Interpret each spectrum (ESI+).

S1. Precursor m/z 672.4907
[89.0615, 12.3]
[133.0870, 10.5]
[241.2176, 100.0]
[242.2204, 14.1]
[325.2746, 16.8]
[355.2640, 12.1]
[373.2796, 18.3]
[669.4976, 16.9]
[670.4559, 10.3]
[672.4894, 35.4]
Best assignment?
Tentative composition C33H70NO12+. The call may need more than this one scan. Confidence 0.61. tR 6.6 min.
Possible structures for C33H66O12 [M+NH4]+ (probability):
- 33% CCCCCCCCCCCCCOCCOCCOCCOCCOCCOCCOCCOCCOCCOCC(=O)O
- 67% other
Fragment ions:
- 672.4894 C33H70NO12+ precursor
- 355.2640 C24H35O2+
- 325.2746 C20H37O3+
- 241.2176 C15H29O2+

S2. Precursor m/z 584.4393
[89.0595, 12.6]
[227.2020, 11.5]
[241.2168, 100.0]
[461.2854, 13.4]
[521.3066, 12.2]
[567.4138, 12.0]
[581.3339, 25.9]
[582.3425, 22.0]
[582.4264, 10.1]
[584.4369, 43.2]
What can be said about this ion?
Tentative composition C29H62NO10+. The call may need more than this one scan. Confidence 0.53. tR 6.6 min.
Fragment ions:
- 584.4369 C29H62NO10+ precursor
- 567.4138 C29H59O10+
- 241.2168 C15H29O2+
- 227.2020 C14H27O2+
- 89.0595 C4H9O2+

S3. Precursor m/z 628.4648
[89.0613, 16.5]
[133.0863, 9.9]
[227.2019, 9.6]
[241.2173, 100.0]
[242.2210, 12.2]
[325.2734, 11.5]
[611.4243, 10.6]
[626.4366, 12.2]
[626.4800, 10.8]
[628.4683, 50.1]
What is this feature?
Likely formula C31H62O11 ([M+NH4]+, ion C31H66NO11+). A better scan would help confirm this. Confidence 0.91. tR 6.6 min.
Fragment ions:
- 628.4683 C31H66NO11+ precursor
- 325.2734 C20H37O3+
- 241.2173 C15H29O2+
- 227.2019 C14H27O2+

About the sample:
Sample origin: Homo sapiens
Acquired on: maXis impact HD
Study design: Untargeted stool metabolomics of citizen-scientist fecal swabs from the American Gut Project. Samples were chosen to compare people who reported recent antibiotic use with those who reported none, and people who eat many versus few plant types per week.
Extract: 90% ethanol-water
Material: stool (fecal swab)
Method: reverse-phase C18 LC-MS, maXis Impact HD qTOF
Dataset: American Gut Phase 1 - Metabolomics
Repository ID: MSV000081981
